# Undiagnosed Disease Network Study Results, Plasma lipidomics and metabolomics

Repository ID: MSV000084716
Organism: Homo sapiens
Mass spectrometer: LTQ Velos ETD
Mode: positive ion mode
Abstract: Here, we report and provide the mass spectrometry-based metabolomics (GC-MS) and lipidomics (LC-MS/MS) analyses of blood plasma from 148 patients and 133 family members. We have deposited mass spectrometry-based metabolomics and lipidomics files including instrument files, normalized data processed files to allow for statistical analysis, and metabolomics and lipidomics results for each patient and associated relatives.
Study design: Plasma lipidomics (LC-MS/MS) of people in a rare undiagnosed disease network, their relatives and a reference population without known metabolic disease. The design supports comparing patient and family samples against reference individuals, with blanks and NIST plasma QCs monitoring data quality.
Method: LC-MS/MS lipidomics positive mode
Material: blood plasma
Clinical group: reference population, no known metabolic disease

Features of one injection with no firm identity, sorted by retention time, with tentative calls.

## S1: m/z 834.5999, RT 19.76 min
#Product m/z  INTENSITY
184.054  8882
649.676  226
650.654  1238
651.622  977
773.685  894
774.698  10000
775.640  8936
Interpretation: Best ion formula, uncertain: C48H85NO8P+. Much of the strong signal is not assigned to this ion.

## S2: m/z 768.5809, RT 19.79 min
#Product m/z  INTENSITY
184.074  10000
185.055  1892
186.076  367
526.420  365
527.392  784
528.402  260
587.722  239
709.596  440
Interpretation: Best ion formula, uncertain: C44H81NO7P+. What was isolated is the M+2 isotope of that ion.

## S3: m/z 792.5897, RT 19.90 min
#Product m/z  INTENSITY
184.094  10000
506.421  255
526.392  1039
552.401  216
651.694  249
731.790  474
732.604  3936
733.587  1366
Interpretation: Best ion formula, uncertain: C46H83NO7P+.

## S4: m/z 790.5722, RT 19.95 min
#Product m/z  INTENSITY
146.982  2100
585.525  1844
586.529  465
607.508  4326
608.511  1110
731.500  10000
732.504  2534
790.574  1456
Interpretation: C44H82NNaO7P+; most likely C44H82NO7P as [M+Na]+. No structure assigned.
Peak assignments: 790.574 precursor; 731.500 C41H73NaO7P+ loss of C3H9N; 585.525 C39H69O3+; 146.982 C2H5NaO4P+

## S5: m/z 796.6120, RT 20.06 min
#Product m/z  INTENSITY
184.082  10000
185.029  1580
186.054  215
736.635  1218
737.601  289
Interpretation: Best ion formula, uncertain: C46H85NO7P+. What was isolated is the M+2 isotope of that ion.

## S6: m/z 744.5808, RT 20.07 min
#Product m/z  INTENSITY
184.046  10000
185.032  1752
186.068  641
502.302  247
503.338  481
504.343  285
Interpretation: Best ion formula, uncertain: C42H81NO7P+. What was isolated is the M+2 isotope of that ion.

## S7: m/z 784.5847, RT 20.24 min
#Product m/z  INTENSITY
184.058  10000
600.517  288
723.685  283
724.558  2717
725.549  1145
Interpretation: Best ion formula, uncertain: C44H83NO8P+.

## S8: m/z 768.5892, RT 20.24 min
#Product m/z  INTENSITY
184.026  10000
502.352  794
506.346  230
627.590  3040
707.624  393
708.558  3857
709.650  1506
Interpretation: Best ion formula, uncertain: C44H83NO7P+. A better scan would help confirm this.

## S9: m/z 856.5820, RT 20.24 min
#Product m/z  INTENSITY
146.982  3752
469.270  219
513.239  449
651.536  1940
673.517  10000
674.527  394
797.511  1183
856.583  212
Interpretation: Tentatively the lipid PC 40:6 (C48H84NO8P, [M+Na]+).
Peak assignments: 856.583 precursor; 797.511 C45H75NaO8P+ loss of C3H9N; 651.536 C43H71O4+; 513.239 C27H39NaO6P+; 146.982 C2H5NaO4P+

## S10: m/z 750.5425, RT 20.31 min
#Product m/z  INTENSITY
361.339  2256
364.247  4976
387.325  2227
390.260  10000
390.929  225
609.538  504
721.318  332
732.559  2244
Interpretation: Best ion formula, uncertain: C43H77NO7P+.

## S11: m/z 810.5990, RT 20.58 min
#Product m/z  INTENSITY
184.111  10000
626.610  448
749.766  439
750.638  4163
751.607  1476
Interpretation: Best ion formula, uncertain: C46H85NO8P+. Likely class: Glycerophospholipids.
Peak assignments: 626.610 C39H80NO4+; 184.111 C13H14N+

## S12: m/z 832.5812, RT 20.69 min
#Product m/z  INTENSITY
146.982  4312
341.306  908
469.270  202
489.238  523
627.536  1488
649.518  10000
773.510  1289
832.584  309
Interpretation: Tentatively the lipid PC 38:4 (C46H84NO8P, [M+Na]+).
Peak assignments: 832.584 precursor; 773.510 C43H75NaO8P+ loss of C3H9N; 627.536 C41H71O4+; 489.238 C25H39NaO6P+; 341.306 C21H41O3+; 146.982 C2H5NaO4P+

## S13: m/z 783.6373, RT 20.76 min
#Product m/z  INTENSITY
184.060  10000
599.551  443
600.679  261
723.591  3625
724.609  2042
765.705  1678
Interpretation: Best ion formula, uncertain: C45H88N2O6P+. A better scan would help confirm this.

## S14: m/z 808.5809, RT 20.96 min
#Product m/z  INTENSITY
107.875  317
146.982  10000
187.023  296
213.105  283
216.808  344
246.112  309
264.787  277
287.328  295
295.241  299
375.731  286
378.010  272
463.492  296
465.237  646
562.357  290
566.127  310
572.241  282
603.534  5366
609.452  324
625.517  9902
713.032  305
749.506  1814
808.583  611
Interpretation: Best ion formula, uncertain: C44H84NNaO8P+.
Peak assignments: 808.583 precursor; 465.237 C23H39NaO6P+; 146.982 C2H5NaO4P+

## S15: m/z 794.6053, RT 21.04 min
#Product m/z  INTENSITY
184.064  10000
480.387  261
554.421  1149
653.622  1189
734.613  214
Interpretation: Best ion formula, uncertain: C46H85NO7P+.

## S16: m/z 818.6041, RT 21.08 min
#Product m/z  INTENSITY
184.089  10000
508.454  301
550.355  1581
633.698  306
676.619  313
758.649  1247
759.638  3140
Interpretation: Likely the lipid PC O-40:7 (C48H84NO7P, [M+H]+). A better scan would help confirm this.

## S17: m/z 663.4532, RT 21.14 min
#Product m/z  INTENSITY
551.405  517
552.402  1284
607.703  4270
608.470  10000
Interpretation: The ion is C42H64O4P+. A better scan would help confirm this. Much of the strong signal is not assigned to this ion.

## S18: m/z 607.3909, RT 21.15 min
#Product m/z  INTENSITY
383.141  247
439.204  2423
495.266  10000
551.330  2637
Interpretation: C38H56O4P+; most likely C38H55O4P as [M+H]+. No structure assigned.
Peak assignments: 551.330 C34H48O4P+ loss of C4H8; 495.266 C30H40O4P+; 439.204 C26H32O4P+
Structure candidates for C38H55O4P [M+H]+, most likely first: CC(C)(C)c1ccc(OP(=O)(Oc2ccc(C(C)(C)C)cc2C(C)(C)C)Oc2ccc(C(C)(C)C)cc2C(C)(C)C)cc1 (in silico) 0.16; (2-tert-butylphenyl) bis(2,4-ditert-butylphenyl) phosphate, CC(C)(C)c1ccc(OP(=O)(Oc2ccccc2C(C)(C)C)Oc2ccc(C(C)(C)C)cc2C(C)(C)C)c(C(C)(C)C)c1 0.04; not listed 0.80

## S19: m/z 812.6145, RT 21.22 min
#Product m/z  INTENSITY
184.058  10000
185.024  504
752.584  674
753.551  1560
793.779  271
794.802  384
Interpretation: The ion is C46H87NO8P+. A better scan would help confirm this.

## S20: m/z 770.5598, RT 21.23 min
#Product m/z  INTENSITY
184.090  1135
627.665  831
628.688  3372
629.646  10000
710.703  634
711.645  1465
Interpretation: Best ion formula, uncertain: C43H79NO8P+. What was isolated is the M+2 isotope of that ion.

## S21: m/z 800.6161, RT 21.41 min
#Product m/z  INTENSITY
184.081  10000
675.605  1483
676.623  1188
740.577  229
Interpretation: Best ion formula, uncertain: C45H87NO8P+.

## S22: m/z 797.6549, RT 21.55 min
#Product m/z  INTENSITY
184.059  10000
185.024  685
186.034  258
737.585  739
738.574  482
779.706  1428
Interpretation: Best ion formula, uncertain: C46H90N2O6P+. A better scan would help confirm this.
